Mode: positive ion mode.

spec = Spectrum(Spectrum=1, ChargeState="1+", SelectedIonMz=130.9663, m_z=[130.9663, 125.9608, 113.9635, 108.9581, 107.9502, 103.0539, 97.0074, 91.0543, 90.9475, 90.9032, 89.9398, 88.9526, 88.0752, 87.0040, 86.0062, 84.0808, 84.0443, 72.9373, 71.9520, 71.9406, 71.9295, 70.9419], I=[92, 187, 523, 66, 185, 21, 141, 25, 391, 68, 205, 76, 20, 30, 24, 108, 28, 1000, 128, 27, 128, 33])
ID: Reads as inorganic or metal-containing ion. (p = 0.80). tR 2.3 min.

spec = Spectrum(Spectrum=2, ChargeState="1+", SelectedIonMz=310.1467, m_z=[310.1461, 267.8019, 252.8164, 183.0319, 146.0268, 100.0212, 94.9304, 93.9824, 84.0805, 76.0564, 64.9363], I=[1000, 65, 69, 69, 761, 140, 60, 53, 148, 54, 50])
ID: Best ion formula, uncertain: C16H24NO3S+. A better scan would help confirm this. (p = 0.80). tR 2.1 min.
Possible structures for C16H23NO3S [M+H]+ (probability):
CCC(C)(C)c1ccc(OCC2NC(C(=O)O)CS2)cc1, p=24%
Cc1ccc(C(C)(C)C)c(OCC2NC(C(=O)O)CS2)c1, p=7%
something else, p=69%

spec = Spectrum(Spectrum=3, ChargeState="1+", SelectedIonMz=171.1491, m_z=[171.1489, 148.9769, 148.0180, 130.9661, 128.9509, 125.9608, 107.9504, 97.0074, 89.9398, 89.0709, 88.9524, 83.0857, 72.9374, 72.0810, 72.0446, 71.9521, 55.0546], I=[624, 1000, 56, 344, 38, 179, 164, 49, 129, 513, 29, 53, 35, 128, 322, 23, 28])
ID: Best ion formula, uncertain: C9H19N2O+. Much of the strong signal is not assigned to this ion. tR 2.1 min.

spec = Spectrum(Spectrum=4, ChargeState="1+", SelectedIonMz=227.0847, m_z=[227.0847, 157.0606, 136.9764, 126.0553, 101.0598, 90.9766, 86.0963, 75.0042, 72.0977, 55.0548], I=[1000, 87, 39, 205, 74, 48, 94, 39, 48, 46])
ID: Best ion formula, uncertain: C10H15N2O2S+. This spectrum alone may not be enough to confirm it. (p = 0.67). tR 2.4 min.

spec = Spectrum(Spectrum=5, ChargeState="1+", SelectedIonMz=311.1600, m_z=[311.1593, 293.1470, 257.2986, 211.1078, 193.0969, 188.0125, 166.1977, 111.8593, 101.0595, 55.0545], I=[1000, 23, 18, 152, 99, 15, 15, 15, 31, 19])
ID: Best ion formula, uncertain: C15H23N2O5+. (p = 0.68). tR 2.3 min.
Possible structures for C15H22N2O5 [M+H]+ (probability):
5-[[3-(4-carboxybutoxy)-2-pyridinyl]amino]pentanoic acid, O=C(O)CCCCNc1ncccc1OCCCCC(=O)O, p=31%
O=C(O)CCCCN(CCCCC(=O)O)c1ncccc1O (in silico), p=3%
something else, p=66%

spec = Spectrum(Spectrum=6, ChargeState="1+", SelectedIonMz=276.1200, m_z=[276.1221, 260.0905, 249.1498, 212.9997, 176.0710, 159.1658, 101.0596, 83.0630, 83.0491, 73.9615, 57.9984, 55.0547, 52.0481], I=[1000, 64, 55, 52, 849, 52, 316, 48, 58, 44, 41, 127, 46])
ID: Ion C15H18NO4+, likely [M+H]+ of C15H17NO4; structure open. (p = 0.71). tR 2.4 min.

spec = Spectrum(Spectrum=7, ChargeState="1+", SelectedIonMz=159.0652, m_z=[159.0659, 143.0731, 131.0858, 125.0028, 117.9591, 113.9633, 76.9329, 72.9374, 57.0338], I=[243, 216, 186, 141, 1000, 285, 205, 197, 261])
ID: Best ion formula, uncertain: C7H11O4+. A better scan would help confirm this. tR 2.3 min.

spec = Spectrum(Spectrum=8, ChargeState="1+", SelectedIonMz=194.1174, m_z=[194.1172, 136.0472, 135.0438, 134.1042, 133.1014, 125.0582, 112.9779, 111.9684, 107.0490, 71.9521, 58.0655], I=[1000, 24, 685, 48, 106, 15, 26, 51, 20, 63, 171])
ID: Neutral losses: C3H9N to 135.0438. [M]+ of C11H16NO2; best candidate, uncertain: (4-carboxyphenyl)methyl-trimethylazanium, C[N+](C)(C)Cc1ccc(C(=O)O)cc1. (p = 0.56). tR 2.4 min.
Possible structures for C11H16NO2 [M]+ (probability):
(4-carboxyphenyl)methyl-trimethylazanium, C[N+](C)(C)Cc1ccc(C(=O)O)cc1, p=56%
(3-carboxyphenyl)methyl-trimethylazanium, C[N+](C)(C)Cc1cccc(C(=O)O)c1, p=6%
something else, p=38%

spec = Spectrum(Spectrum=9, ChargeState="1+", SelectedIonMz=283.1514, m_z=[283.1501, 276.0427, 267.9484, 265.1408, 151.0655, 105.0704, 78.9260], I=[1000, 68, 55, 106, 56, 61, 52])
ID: Neutral losses: H2O to 265.1408. Best ion formula, uncertain: C13H24NaO5+. tR 2.4 min.

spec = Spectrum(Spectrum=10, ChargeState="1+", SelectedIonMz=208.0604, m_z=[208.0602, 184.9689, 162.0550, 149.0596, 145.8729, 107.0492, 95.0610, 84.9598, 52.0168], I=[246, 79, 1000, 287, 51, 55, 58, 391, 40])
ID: Neutral losses: CH2O2 to 162.0550. Ion C10H10NO4+, likely [M+H]+ of C10H9NO4; structure open. (p = 0.88). tR 2.1 min.

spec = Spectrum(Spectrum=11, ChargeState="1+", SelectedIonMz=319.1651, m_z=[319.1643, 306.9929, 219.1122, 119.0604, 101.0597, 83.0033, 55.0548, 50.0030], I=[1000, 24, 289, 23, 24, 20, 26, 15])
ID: Ion C17H23N2O4+, likely [M+H]+ of C17H22N2O4; structure open. A better scan would help confirm this. (p = 0.71). tR 2.2 min.

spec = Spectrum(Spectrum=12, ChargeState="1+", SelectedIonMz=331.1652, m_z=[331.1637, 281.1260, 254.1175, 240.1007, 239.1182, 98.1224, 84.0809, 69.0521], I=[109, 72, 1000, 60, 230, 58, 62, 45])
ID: Best ion formula, uncertain: C18H23N2O4+. (p = 0.77). tR 2.4 min.

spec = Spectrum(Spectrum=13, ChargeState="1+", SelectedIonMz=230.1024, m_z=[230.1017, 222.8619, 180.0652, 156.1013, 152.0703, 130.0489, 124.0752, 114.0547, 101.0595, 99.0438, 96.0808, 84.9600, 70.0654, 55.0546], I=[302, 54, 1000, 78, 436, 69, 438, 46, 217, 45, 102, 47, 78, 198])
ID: Neutral losses: C5H7NO3 to 101.0595. Best ion formula, uncertain: C10H16NO5+. (p = 0.66). tR 2.4 min.
Possible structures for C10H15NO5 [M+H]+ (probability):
COC(=O)C=CC(=O)NC(C(=O)O)C(C)C, p=16%
something else, p=84%

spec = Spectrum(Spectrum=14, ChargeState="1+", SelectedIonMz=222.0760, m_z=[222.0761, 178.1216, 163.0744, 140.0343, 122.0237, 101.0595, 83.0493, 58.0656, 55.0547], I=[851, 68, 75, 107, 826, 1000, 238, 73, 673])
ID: Best ion formula, uncertain: C11H12NO4+. A better scan would help confirm this. (p = 0.75). tR 2.3 min.

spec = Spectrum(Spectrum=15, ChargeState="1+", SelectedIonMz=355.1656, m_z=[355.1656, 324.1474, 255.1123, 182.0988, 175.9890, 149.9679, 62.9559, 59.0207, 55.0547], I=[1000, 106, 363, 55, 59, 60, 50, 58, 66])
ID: Fragments with one fitting formula: 55.0547 C4H7+. Tentative formulas, best first: C20H23N2O4+ 0.12. tR 2.4 min.

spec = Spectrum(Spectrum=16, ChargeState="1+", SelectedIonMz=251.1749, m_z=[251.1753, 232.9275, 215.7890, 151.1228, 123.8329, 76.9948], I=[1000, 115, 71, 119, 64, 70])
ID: Best ion formula, uncertain: C14H23N2O2+. tR 2.0 min.

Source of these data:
Sample origin: Rattus
Instrument: Q Exactive
Preparation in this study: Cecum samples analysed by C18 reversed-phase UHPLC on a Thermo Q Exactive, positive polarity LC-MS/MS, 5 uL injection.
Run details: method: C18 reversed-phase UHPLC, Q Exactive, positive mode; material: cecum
Dataset: SEED - Rat Cecum
Repository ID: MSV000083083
